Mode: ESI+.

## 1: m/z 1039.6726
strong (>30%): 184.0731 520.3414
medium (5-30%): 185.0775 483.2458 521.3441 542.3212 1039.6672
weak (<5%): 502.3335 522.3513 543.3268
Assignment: Best ion formula, uncertain: C52H101N2O14P2+. Class: Glycerophospholipids. Estimated probability 0.78. Retention 403 s.
Peaks: 184.0731 C5H15NO4P+ | 1039.6672 precursor

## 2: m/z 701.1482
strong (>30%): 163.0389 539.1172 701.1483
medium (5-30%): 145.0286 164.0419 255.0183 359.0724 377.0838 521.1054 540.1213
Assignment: [M+Na]+ of C34H30O15; best candidate, uncertain: 3,4,5-tricaffeoylquinic acid, O=C(C=Cc1ccc(O)c(O)c1)OC1CC(O)(C(=O)O)CC(OC(=O)C=Cc2ccc(O)c(O)c2)C1OC(=O)C=Cc1ccc(O)c(O)c1. Class: Organooxygen compounds. Estimated probability 0.52. Retention 276 s.
Ranked candidates for C34H30O15 [M+Na]+: 0.52 3,4,5-tricaffeoylquinic acid, O=C(C=Cc1ccc(O)c(O)c1)OC1CC(O)(C(=O)O)CC(OC(=O)C=Cc2ccc(O)c(O)c2)C1OC(=O)C=Cc1ccc(O)c(O)c1 | 0.11 1,3,5-Tricaffeoylquinic acid, O=C(C=Cc1ccc(O)c(O)c1)OC1CC(OC(=O)C=Cc2ccc(O)c(O)c2)(C(=O)O)CC(OC(=O)C=Cc2ccc(O)c(O)c2)C1O | 0.05 O=C(C=Cc1ccc(O)c(O)c1)OC1CC(OC(=O)C=Cc2ccc(O)c(O)c2)(C(=O)O)CC(O)C1OC(=O)C=Cc1ccc(O)c(O)c1 | 0.05 O=C(C=Cc1ccc(O)c(O)c1)OC1CCC(O)(C(=O)O)C(OC(=O)C=Cc2ccc(O)c(O)c2)C1OC(=O)C=Cc1ccc(O)c(O)c1 | 0.27 not listed
Peaks: 145.0286 C9H5O2+ | 163.0389 C9H7O3+ | 377.0838 C16H18NaO9+ | 521.1054 C25H22NaO11+ (C9H8O4 lost) | 701.1483 precursor

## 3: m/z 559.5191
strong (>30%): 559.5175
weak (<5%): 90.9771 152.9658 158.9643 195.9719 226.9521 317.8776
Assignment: The ion is C34H68N2NaO2+. Another ion of the same compound would help confirm this. Retention 713 s.

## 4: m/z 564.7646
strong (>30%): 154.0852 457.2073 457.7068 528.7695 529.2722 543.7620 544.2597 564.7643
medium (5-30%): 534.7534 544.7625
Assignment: Mass differences fit CH2O to 534.7534. Retention 271 s.

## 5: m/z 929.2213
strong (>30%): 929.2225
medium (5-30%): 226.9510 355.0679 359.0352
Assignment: Reads as siloxane background ion. This scan alone may not settle the call. Estimated probability 0.93. Retention 682 s.

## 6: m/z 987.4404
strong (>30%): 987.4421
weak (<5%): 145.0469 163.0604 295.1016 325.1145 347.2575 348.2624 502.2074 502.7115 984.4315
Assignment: The ion is C45H72NaO22+. Another ion of the same compound would help confirm this. Retention 298 s.

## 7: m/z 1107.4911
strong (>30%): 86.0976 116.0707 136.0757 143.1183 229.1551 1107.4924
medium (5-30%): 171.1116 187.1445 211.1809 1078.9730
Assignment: By mass alone: 143.1183 C7H15N2O+, 136.0757 C8H10NO+, 116.0707 C5H10NO2+. Often a marker: 136.0757 (tyrosine immonium); isomers are possible. Retention 318 s.

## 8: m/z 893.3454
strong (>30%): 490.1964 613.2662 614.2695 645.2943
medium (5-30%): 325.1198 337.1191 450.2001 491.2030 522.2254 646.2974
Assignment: Likely formula C44H52N4O16 ([M+H]+, ion C44H53N4O16+). Class: Tetrapyrroles and derivatives. Estimated probability 0.90. Retention 292 s.
Ranked candidates for C44H52N4O16 [M+H]+: 0.15 C=CC1=C(C)C(Cc2[nH]c(C3c4[nH]c(Cc5[nH]c(C=O)c(C)c5CCOC5OC(COC(=O)CC(=O)O)C(O)C(O)C5O)c(C)c4C(=O)C3C(=O)OC)c(CCC(=O)O)c2C)NC1=O (in silico) | 0.85 not listed
Peaks: 325.1198 C21H15N3O+• | 450.2001 C22H30N2O8+• | 490.1964 C27H28N3O6+ | 491.2030 C24H31N2O9+ | 645.2943 C40H41N2O6+ | 646.2974 C32H44N3O11+

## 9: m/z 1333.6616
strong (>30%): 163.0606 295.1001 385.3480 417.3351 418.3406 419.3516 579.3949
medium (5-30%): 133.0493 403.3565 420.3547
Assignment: Best ion formula, uncertain: C64H90N14NaO16+. Another ion of the same compound would help confirm this. Estimated probability 0.56. Retention 281 s.
Peaks: 385.3480 C15H42N10Na+ | 403.3565 C27H47O2+ | 419.3516 C27H47O3+

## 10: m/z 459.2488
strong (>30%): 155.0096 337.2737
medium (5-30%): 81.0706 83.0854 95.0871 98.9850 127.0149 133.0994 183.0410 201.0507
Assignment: The ion is C21H41NaO7P+. This scan alone may not settle the call. Retention 449 s.

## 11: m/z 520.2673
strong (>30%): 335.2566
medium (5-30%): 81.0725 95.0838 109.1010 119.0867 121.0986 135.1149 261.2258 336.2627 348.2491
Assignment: Best ion formula, uncertain: C24H43NO9P+. This scan alone may not settle the call. Retention 375 s.

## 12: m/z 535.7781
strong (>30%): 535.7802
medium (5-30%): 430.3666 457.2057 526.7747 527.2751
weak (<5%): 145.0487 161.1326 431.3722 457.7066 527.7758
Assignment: By mass alone: 161.1326 C12H17+. Retention 282 s.

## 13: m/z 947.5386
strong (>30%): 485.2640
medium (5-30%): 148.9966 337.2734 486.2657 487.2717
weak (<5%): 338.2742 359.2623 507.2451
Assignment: Best ion formula, uncertain: C46H86NaO14P2+. Estimated probability 0.85. Retention 445 s.
Peaks: 148.9966 C2H7NaO4P+ | 337.2734 C21H37O3+ | 485.2640 C23H43NaO7P+

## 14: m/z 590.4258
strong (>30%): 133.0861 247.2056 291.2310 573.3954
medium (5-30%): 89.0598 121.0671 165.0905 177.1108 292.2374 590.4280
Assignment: Tentatively CCCCCCCCCc1ccc(OCCOCCOCCOCCOCCOCCOCCOCCO)cc1 or a related isomer (C31H56O9, [M+NH4]+). Class: Benzene and substituted derivatives. Estimated probability 0.52. Retention 457 s.
Ranked candidates for C31H56O9 [M+NH4]+: 0.19 CCCCCCC(C)(C)c1ccc(OCCOCCOCCOCCOCCOCCOCCOCCO)cc1 | 0.19 CCCCCCCCCc1ccc(OCCOCCOCCOCCOCCOCCOCCOCCO)cc1 | 0.62 not listed
Peaks: 165.0905 C10H13O2+ | 247.2056 C17H27O+ | 291.2310 C19H31O2+ | 590.4280 precursor

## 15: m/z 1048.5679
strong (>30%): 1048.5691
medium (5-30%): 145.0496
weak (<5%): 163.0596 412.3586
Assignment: Best ion formula, uncertain: C51H86NO21+. Estimated probability 0.74. Retention 284 s.
Ranked candidates for C51H85NO21 [M+H]+: 0.30 Commersonine, CC1CCC2C(C)C3C(CC4C5CCC6CC(OC7OC(CO)C(OC8OC(CO)C(O)C(OC9OC(CO)C(O)C(O)C9O)C8OC8OC(CO)C(O)C(O)C8O)C(O)C7O)CCC6(C)C5CCC43C)N2C1 | 0.70 not listed
Peaks: 145.0496 C6H9O4+ | 163.0596 C6H11O5+ | 412.3586 C28H46NO+ | 1048.5691 precursor

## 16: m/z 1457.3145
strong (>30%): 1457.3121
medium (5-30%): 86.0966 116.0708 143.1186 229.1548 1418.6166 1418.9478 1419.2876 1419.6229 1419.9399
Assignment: By mass alone: 116.0708 C5H10NO2+, 86.0966 C5H12N+. Often a marker: 86.0966 (leucine or isoleucine immonium); isomers are possible. Retention 317 s.

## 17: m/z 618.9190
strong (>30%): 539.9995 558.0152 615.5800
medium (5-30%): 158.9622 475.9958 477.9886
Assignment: Reads as inorganic or metal-containing ion. This scan alone may not settle the call. Estimated probability 0.78. Retention 773 s.

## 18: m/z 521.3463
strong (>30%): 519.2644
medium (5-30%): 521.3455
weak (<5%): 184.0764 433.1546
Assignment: Best ion formula, uncertain: C28H50NaO7+. Another ion of the same compound would help confirm this. Some main peaks are unassigned, so the spectrum may be mixed. Retention 472 s.

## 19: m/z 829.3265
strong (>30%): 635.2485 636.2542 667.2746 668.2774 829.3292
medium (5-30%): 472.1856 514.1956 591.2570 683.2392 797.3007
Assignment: Likely formula C41H50N4O13 ([M+Na]+, ion C41H50N4NaO13+). Class: Tetrapyrroles and derivatives. Estimated probability 0.81. Retention 286 s.
Ranked candidates for C41H50N4O13 [M+Na]+: 0.17 C=CC1=C(C)C(Cc2[nH]c(C3c4[nH]c(Cc5[nH]c(C=O)c(C)c5CCOC5OC(CO)C(O)C(O)C5O)c(C)c4C(=O)C3C(=O)OC)c(CCC(=O)O)c2C)NC1=O | 0.83 not listed
Peaks: 797.3007 C40H46N4NaO12+ (CH4O lost) | 829.3292 precursor

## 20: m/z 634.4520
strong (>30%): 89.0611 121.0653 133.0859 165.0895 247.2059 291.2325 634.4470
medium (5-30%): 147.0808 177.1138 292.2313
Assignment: [M+NH4]+ of C33H60O10; best candidate, uncertain: Nonoxynol-9, CCCCCCCCCc1ccc(OCCOCCOCCOCCOCCOCCOCCOCCOCCO)cc1. Class: Phenol ethers. Estimated probability 0.52. Retention 457 s.
Ranked candidates for C33H60O10 [M+NH4]+: 0.52 Nonoxynol-9, CCCCCCCCCc1ccc(OCCOCCOCCOCCOCCOCCOCCOCCOCCO)cc1 | 0.07 CCC(C)CCC(CC)c1ccc(OCCOCCOCCOCCOCCOCCOCCOCCOCCO)cc1 | 0.06 CCC(C)CC(C)(CC)c1ccc(OCCOCCOCCOCCOCCOCCOCCOCCOCCO)cc1 | 0.05 CCCCCCC(C)(C)c1ccc(OCCOCCOCCOCCOCCOCCOCCOCCOCCO)cc1 | 0.30 not listed
Peaks: 121.0653 C8H9O+ | 133.0859 C6H13O3+ | 147.0808 C10H11O+ | 247.2059 C17H27O+ | 291.2325 C19H31O2+ | 634.4470 precursor

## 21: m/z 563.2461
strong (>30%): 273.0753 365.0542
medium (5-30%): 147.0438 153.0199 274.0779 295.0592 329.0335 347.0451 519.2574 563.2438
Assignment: Likely formula C27H40O11 ([M+Na]+, ion C27H40NaO11+). Another ion of the same compound would help confirm this. Estimated probability 0.73. Retention 288 s.
Peaks: 147.0438 C9H7O2+ | 273.0753 C15H13O5+ | 295.0592 C17H11O5+ | 519.2574 C26H40NaO9+ (CO2 lost) | 563.2438 precursor

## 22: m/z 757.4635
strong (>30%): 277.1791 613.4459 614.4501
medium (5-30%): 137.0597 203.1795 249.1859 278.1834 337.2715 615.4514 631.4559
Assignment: By mass alone: 137.0597 C8H9O2+. Retention 557 s.

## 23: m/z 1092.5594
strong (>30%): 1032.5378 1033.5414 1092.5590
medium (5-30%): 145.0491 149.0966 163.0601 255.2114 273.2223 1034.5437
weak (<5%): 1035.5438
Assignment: Best ion formula, uncertain: C52H86NO23+. Estimated probability 0.53. Retention 270 s.
Ranked candidates for C52H85NO23 [M+H]+: 0.40 CC(=O)OC1CC(C)CNC12OC1CC3C4CCC5CC(OC6OC(CO)C(OC7OC(CO)C(O)C(OC8OCC(O)C(O)C8O)C7OC7OC(CO)C(O)C(O)C7O)C(O)C6O)CCC5(C)C4CCC3(C)C1C2C | 0.60 not listed
Peaks: 145.0491 C6H9O4+ | 149.0966 C10H13O+ | 163.0601 C6H11O5+ | 255.2114 C19H27+ | 273.2223 C19H29O+ | 1032.5378 C50H82NO21+ (C2H4O2 lost) | 1092.5590 precursor

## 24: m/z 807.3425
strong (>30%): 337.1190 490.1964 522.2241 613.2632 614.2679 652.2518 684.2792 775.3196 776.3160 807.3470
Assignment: Tentatively C=CC1=C(C)C(Cc2[nH]c(C3c4[nH]c(Cc5[nH]c(C=O)c(C)c5CCOC5OC(CO)C(O)C(O)C5O)c(C)c4C(=O)C3C(=O)OC)c(CCC(=O)O)c2C)NC1=O or a related isomer (C41H50N4O13, [M+H]+). Estimated probability 0.60. Retention 282 s.
Ranked candidates for C41H50N4O13 [M+H]+: 0.60 C=CC1=C(C)C(Cc2[nH]c(C3c4[nH]c(Cc5[nH]c(C=O)c(C)c5CCOC5OC(CO)C(O)C(O)C5O)c(C)c4C(=O)C3C(=O)OC)c(CCC(=O)O)c2C)NC1=O | 0.40 not listed
Peaks: 490.1964 C27H28N3O6+ | 522.2241 C28H32N3O7+ | 613.2632 C33H41O11+ (C8H10N4O2 lost) | 684.2792 C39H42NO10+ (C2H9N3O3 lost) | 775.3196 C40H47N4O12+ (CH4O lost) | 807.3470 precursor

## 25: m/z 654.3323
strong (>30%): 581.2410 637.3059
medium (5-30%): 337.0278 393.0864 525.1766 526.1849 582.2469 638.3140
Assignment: Best ion formula, uncertain: C33H54NO8P2+. This spectrum alone may not be enough to confirm it. Estimated probability 0.65. Retention 525 s.
Ranked candidates for C33H50O8P2 [M+NH4]+: 0.34 CC(C)(C)c1ccc(OP2(=O)OCC3(CO2)COP(=O)(Oc2ccc(C(C)(C)C)cc2C(C)(C)C)OC3)c(C(C)(C)C)c1 | 0.66 not listed
Peaks: 393.0864 C15H23O8P2+ | 581.2410 C29H43O8P2+ (C4H11N lost) | 637.3059 C33H51O8P2+ (NH3 lost) | 638.3140 C33H52O8P2+•

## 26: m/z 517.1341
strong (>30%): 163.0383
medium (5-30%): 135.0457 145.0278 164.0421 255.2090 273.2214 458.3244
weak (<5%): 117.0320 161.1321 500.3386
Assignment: Tentatively 6'-Malonyl Ononin, COc1ccc(-c2coc3cc(OC4OC(COC(=O)CC(=O)O)C(O)C(O)C4O)ccc3c2=O)cc1 or a related isomer (C25H24O12, [M+H]+). This scan alone may not settle the call. Estimated probability 0.52. Retention 276 s.
Ranked candidates for C25H24O12 [M+H]+: 0.52 6'-Malonyl Ononin, COc1ccc(-c2coc3cc(OC4OC(COC(=O)CC(=O)O)C(O)C(O)C4O)ccc3c2=O)cc1 | 0.48 not listed
Peaks: 145.0278 C9H5O2+ | 161.1321 C12H17+ | 163.0383 C9H7O3+

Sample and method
Source given for the study: food metagenome
Instrument: maXis
Preparation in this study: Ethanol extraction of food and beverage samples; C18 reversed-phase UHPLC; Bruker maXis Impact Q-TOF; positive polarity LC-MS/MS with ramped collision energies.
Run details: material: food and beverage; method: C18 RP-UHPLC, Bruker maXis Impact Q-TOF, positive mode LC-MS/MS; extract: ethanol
Data set: Global Foodomics dataset 3500
Tags: food
